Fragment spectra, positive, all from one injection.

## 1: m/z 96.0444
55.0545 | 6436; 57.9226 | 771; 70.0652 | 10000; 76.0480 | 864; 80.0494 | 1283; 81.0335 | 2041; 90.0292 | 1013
Composition C5H6NO+; not identified further. Much of the strong signal is not assigned to this ion. RT 133 s.

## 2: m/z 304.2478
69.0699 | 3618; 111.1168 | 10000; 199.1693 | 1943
[M+NH4]+ of C16H30O4; probably 2,2,4-Trimethyl-1,3-pentadienol diisobutyrate, CC(C)C(=O)OCC(C)(C)C(OC(=O)C(C)C)C(C)C or a near isomer. Confidence 0.89. RT 138 s.
Ranked candidates for C16H30O4 [M+NH4]+: 0.45 2,2,4-Trimethyl-1,3-pentadienol diisobutyrate, CC(C)C(=O)OCC(C)(C)C(OC(=O)C(C)C)C(C)C; 0.55 none of these
Peak formulas, by exact mass: 199.1693 C12H23O2+; 111.1168 C8H15+; 69.0699 C5H9+

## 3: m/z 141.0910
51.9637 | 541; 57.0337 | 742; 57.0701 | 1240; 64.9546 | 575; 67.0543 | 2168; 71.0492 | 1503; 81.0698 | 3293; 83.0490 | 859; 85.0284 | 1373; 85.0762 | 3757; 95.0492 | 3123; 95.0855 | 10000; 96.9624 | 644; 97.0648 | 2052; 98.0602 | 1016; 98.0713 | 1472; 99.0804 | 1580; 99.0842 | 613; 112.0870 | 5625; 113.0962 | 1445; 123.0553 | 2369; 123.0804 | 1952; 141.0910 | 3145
C8H13O2+; most likely C8H12O2 as [M+H]+. No structure assigned. Confidence 0.80. RT 139 s.
Peak formulas, by exact mass: 141.0910 C8H13O2+ (precursor); 123.0804 C8H11O+ loss of H2O; 113.0962 C7H13O+ loss of CO; 99.0804 C6H11O+ loss of C2H2O; 97.0648 C6H9O+ loss of C2H4O; 95.0855 C7H11+ loss of CH2O2; 95.0492 C6H7O+ loss of C2H6O; 85.0284 C4H5O2+ loss of C4H8; 83.0490 C5H7O+ loss of C3H6O; 81.0698 C6H9+ loss of C2H4O2; 71.0492 C4H7O+ loss of C4H6O; 67.0543 C5H7+ loss of C3H6O2; 57.0701 C4H9+ loss of C4H4O2; 57.0337 C3H5O+ loss of C5H8O

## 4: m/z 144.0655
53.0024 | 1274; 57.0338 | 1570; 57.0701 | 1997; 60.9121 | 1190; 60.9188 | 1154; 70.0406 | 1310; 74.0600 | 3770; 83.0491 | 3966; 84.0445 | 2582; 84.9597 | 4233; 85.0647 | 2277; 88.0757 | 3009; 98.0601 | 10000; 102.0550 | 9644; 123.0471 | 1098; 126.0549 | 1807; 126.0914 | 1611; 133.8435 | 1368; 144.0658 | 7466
C6H10NO3+; most likely C6H9NO3 as [M+H]+. No structure assigned. Confidence 0.79. RT 141 s.
Ranked candidates: 0.07 Acetyl-homoserine lactone, CC(=O)NC1CCOC1=O as [M+H]+; 0.05 N-acetyl-threonine, CC(=O)NC(C(=O)O)C(C)O as [M+H-H2O]+; 0.05 Methyl 2-acetamidoacrylate, C=C(NC(C)=O)C(=O)OC as [M+H]+; 0.83 none of these
Peak formulas, by exact mass: 144.0658 C6H10NO3+ (precursor); 126.0549 C6H8NO2+ loss of H2O; 102.0550 C4H8NO2+ loss of C2H2O; 98.0601 C5H8NO+ loss of CH2O2; 88.0757 C4H10NO+ loss of C2O2; 85.0647 C5H9O+ loss of CHNO2; 84.0445 C4H6NO+ loss of C2H4O2; 83.0491 C5H7O+ loss of CH3NO2; 74.0600 C3H8NO+ loss of C3H2O2; 57.0701 C4H9+ loss of C2HNO3; 57.0338 C3H5O+ loss of C3H5NO2; 53.0024 C3HO+ loss of C3H9NO2

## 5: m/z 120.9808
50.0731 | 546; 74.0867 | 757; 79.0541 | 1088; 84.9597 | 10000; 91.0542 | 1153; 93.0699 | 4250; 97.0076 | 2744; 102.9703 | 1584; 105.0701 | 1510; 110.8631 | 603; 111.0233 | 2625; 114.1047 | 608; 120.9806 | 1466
Reads as calcium adduct ion (CaC2H4NONa+). Confidence 0.73. RT 151 s.

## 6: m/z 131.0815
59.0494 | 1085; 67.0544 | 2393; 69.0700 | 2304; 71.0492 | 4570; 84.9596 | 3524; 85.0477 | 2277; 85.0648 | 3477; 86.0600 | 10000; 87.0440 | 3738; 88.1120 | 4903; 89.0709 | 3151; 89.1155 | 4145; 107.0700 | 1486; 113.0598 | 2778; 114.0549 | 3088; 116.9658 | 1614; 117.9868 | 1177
C5H11N2O2+; most likely C5H10N2O2 as [M+H]+. No structure assigned. RT 158 s.

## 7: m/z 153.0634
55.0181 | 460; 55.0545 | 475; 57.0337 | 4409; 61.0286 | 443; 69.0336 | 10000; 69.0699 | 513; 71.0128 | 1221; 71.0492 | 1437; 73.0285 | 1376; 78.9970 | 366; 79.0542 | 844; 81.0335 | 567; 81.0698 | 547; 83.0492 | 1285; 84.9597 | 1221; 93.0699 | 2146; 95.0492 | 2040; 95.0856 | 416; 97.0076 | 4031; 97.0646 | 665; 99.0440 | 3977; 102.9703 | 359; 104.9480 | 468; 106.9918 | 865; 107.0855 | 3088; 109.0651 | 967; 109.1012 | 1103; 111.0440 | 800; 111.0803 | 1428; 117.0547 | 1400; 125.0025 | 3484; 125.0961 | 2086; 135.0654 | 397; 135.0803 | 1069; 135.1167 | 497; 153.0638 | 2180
C5H10N2NaO2+; most likely C5H10N2O2 as [M+Na]+. No structure assigned. This ion alone may not settle the call. Confidence 0.70. RT 158 s.
Peak formulas, by exact mass: 153.0638 C5H10N2NaO2+ (precursor); 99.0440 C5H7O2+ loss of H3N2Na; 83.0492 C5H7O+ loss of H3N2NaO; 81.0335 C5H5O+ loss of H5N2NaO; 73.0285 C3H5O2+ loss of C2H5N2Na; 71.0492 C4H7O+ loss of CH3N2NaO; 71.0128 C3H3O2+ loss of C2H7N2Na; 69.0699 C5H9+ loss of HN2NaO2; 69.0336 C4H5O+ loss of CH5N2NaO; 61.0286 C2H5O2+ loss of C3H5N2Na; 57.0337 C3H5O+ loss of C2H5N2NaO; 55.0545 C4H7+ loss of CH3N2NaO2; 55.0181 C3H3O+ loss of C2H7N2NaO

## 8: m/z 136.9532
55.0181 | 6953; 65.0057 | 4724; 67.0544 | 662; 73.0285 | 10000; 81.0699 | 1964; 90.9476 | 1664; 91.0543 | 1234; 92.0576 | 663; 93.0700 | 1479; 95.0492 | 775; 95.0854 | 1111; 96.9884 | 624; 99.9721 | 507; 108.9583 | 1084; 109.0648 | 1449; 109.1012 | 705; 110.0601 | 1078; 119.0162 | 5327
Precursor loses CO to 108.9583, CH2O2 to 90.9476. RT 169 s.

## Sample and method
Mass spectrometer: Q Exactive HF
Method: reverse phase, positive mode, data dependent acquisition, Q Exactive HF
Run type: pooled QC
Study: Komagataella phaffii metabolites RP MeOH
